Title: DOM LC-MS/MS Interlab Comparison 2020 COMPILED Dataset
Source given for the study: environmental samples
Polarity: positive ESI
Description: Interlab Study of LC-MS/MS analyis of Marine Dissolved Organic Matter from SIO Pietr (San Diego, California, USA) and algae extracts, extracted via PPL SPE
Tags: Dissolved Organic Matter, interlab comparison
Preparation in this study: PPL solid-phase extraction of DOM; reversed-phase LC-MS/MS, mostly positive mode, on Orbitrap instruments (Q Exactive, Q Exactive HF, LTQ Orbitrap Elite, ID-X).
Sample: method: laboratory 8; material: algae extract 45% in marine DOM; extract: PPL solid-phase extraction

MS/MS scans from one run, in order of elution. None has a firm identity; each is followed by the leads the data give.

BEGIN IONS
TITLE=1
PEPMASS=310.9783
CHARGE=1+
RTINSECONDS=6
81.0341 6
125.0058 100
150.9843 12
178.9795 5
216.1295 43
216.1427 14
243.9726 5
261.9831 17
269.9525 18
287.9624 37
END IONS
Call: Likely inorganic or metal-containing ion. (p = 0.80)

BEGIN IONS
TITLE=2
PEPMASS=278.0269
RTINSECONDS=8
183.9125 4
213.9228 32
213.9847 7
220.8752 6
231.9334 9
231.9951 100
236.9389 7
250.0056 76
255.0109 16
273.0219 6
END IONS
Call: Likely metal adduct ion. (p = 0.59)

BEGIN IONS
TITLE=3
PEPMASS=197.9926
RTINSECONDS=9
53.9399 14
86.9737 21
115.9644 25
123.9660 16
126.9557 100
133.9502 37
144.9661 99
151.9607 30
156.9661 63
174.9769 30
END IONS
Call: Likely inorganic or metal-containing ion. (p = 0.80)

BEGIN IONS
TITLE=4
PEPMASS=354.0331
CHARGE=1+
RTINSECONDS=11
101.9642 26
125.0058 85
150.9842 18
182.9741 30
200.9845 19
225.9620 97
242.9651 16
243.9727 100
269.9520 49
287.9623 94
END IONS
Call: Likely inorganic or metal-containing ion. (p = 0.80)

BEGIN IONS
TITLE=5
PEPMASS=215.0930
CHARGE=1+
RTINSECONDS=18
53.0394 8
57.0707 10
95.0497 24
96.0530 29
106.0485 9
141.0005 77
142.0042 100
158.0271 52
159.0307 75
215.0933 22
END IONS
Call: Precursor loses C4H8 to 159.0307. Low-mass fragments fit 95.0497 C6H7O+, 57.0707 C4H9+, 53.0394 C4H5+. No formula scored well. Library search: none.

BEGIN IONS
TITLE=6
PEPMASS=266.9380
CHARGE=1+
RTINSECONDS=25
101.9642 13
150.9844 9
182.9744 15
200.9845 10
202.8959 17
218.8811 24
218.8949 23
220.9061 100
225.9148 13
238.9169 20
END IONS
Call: Likely inorganic or metal-containing ion. (p = 0.80)

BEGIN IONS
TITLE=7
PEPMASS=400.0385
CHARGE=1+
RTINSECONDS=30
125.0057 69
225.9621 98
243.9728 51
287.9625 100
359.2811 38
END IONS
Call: Likely inorganic or metal-containing ion. (p = 0.65)

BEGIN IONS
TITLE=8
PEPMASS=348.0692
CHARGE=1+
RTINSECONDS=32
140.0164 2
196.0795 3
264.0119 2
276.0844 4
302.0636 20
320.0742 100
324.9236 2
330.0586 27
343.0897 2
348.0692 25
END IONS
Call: Precursor loses H2O to 330.0586, CO to 320.0742, CH2O2 to 302.0636. Formula candidates: C14H15NNaO8+, score 0.73; C20H14NO3S+, score 0.22. Top candidate: [M+Na]+ of C14H15NO8. If C14H15NNaO8+: peaks explained: 330.0586 C14H13NNaO7+, 320.0742 C13H15NNaO7+, 302.0636 C13H13NNaO6+, 276.0844 C12H15NNaO5+. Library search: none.

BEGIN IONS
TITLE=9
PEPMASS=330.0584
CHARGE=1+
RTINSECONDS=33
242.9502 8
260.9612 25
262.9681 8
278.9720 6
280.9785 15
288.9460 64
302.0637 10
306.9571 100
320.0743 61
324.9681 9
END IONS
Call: Likely inorganic or metal-containing ion. (p = 0.80)

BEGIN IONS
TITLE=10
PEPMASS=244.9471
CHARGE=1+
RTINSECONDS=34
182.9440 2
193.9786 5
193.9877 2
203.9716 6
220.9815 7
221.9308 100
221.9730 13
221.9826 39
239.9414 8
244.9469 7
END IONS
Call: Likely inorganic or metal-containing ion. (p = 0.80)

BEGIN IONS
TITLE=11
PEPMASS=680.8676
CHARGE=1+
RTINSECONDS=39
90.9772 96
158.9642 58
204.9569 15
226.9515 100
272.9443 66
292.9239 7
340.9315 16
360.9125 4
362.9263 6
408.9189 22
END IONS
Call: Likely inorganic or metal-containing ion. (p = 0.80)

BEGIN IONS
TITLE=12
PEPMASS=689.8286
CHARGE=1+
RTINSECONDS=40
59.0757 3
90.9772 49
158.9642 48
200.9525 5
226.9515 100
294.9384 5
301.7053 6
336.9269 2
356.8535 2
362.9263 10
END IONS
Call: Likely inorganic or metal-containing ion. (p = 0.80)

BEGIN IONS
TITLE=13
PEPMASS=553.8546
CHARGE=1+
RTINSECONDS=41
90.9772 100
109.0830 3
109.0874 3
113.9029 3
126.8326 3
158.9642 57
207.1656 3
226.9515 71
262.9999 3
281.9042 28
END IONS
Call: Likely inorganic or metal-containing ion. (p = 0.80)

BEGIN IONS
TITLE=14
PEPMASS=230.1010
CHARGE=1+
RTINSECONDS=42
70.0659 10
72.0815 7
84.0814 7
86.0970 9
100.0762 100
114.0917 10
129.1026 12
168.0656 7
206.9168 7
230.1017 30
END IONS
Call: Low-mass fragments fit 114.0917 C6H12NO+, 100.0762 C5H10NO+, 86.0970 C5H12N+, 84.0814 C5H10N+, 72.0815 C4H10N+, 70.0659 C4H8N+. No formula scored well. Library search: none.

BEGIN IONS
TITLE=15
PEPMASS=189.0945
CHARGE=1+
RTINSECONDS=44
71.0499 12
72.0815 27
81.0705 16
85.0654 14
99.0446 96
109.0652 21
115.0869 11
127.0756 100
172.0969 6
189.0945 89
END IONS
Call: Best ion formula, uncertain: C9H17O2S+. (p = 0.75).
Peak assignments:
- 71.0499: C4H7O+
- 81.0705: C6H9+
- 85.0654: C5H9O+
- 99.0446: C5H7O2+ (loss of C4H10S)
- 109.0652: C7H9O+ (loss of C2H8OS)
- 127.0756: C7H11O2+ (loss of C2H6S)
- 189.0945: C9H17O2S+ (precursor)

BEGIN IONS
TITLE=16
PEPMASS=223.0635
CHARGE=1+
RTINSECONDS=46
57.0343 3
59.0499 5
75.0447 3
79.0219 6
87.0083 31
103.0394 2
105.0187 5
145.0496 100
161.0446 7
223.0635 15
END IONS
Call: Low-mass fragments fit 87.0083 C3H3O3+, 59.0499 C3H7O+. No formula scored well. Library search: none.

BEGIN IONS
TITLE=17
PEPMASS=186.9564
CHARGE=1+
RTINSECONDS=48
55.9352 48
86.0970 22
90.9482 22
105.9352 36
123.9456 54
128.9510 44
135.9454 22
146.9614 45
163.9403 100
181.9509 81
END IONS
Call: Likely inorganic or metal-containing ion. (p = 0.80)

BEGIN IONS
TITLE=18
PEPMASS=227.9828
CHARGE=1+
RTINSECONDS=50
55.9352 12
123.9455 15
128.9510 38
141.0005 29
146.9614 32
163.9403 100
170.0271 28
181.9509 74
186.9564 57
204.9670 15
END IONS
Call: Likely inorganic or metal-containing ion. (p = 0.80)

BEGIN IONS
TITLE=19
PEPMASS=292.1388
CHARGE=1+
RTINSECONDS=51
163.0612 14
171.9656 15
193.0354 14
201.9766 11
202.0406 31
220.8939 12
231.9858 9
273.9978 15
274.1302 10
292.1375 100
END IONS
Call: No formula scored well. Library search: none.

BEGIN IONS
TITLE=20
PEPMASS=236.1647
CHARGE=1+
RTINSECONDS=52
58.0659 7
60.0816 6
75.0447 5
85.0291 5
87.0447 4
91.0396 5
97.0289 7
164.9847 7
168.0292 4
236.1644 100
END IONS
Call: Best ion formula, uncertain: C14H22NO2+. (p = 0.82).
Peak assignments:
- 58.0659: C3H8N+
- 60.0816: C3H10N+
- 75.0447: C3H7O2+
- 85.0291: C4H5O2+
- 87.0447: C4H7O2+
- 97.0289: C5H5O2+
- 236.1644: C14H22NO2+ (precursor)

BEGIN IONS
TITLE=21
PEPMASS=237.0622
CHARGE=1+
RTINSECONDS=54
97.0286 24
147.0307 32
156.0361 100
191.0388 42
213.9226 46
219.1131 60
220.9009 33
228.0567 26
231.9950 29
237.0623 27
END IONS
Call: Low-mass fragments fit 97.0286 C5H5O2+. No formula scored well. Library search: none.

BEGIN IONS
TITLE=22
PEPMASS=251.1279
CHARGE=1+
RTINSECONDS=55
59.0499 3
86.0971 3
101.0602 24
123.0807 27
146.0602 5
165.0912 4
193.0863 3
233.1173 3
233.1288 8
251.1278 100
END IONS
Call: Precursor loses H2O to 233.1173. Low-mass fragments fit 123.0807 C8H11O+, 101.0602 C5H9O2+, 86.0971 C5H12N+, 59.0499 C3H7O+. No formula scored well. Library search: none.

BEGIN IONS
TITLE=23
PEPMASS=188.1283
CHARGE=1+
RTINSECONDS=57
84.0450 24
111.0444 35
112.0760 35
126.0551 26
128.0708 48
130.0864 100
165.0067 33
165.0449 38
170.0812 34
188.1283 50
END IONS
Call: Likely formula C9H17NO3 ([M+H]+, ion C9H18NO3+). (p = 0.77).
Candidates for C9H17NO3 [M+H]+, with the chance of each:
- CC(=O)CC(C)NCCCC(=O)O (34%)
- CC(=O)CC(C)NC(C)(C)C(=O)O (11%)
- none of these (55%)
Peak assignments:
- 84.0450: C4H6NO+
- 111.0444: C6H7O2+ (loss of C3H11NO)
- 112.0760: C6H10NO+ (loss of C3H8O2)
- 126.0551: C6H8NO2+ (loss of C3H10O)
- 128.0708: C6H10NO2+ (loss of C3H8O)
- 130.0864: C6H12NO2+ (loss of C3H6O)
- 188.1283: C9H18NO3+ (precursor)

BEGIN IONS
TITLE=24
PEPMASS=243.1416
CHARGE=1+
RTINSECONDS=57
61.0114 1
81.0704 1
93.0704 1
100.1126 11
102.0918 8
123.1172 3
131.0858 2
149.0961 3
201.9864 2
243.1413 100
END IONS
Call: Low-mass fragments fit 123.1172 C9H15+, 102.0918 C5H12NO+, 93.0704 C7H9+, 81.0704 C6H9+. No formula scored well. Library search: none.

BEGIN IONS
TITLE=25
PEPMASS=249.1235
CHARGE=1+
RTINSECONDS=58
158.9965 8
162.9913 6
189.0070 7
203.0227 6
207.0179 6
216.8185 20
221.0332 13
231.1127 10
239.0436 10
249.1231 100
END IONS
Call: Best ion formula, uncertain: C13H17N2O3+. This spectrum alone may not be enough to confirm it.

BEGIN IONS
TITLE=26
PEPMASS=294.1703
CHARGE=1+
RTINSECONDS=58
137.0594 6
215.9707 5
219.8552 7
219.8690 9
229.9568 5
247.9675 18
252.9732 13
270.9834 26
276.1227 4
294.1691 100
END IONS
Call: No formula scored well. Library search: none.

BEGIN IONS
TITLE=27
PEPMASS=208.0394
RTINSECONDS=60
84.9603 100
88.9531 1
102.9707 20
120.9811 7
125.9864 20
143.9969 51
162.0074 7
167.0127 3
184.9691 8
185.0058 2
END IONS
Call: Reads as calcium adduct ion (CaC7H10N3O2+). (p = 0.80)

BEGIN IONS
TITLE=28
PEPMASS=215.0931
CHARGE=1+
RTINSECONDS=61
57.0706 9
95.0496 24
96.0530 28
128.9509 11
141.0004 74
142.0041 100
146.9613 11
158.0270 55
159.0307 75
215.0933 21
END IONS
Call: Precursor loses C4H8 to 159.0307. Low-mass fragments fit 95.0496 C6H7O+, 57.0706 C4H9+. No formula scored well. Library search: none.

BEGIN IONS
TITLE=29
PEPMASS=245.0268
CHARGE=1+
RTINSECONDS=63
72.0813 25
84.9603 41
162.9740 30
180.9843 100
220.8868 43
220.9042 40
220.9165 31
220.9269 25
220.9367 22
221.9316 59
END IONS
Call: Likely inorganic or metal-containing ion. (p = 0.65)

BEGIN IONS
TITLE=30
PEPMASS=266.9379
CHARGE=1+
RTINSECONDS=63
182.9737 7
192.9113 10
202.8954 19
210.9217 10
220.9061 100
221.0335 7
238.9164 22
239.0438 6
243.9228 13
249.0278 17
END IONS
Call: Likely inorganic or metal-containing ion. (p = 0.80)

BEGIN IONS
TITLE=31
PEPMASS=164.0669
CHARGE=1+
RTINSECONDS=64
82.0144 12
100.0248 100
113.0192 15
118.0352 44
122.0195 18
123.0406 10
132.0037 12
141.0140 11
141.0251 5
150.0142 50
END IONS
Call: Reads as magnesium adduct ion (MgC6H10N3O+). (p = 0.65)

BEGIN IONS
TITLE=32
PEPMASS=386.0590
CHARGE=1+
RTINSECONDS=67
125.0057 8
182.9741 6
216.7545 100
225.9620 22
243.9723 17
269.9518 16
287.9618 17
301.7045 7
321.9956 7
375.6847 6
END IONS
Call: Likely inorganic or metal-containing ion. (p = 0.65)

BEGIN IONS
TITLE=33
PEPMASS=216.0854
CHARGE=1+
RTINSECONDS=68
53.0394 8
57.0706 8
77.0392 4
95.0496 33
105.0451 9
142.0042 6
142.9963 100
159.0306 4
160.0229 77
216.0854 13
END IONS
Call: Precursor loses C4H8 to 160.0229. Low-mass fragments fit 105.0451 C6H5N2+, 95.0496 C6H7O+, 57.0706 C4H9+, 53.0394 C4H5+. No formula scored well. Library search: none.

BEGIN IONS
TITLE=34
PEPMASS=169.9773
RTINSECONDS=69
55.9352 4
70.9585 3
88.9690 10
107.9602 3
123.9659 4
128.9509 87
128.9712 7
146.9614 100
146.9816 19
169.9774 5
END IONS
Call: Likely inorganic or metal-containing ion. (p = 0.80)
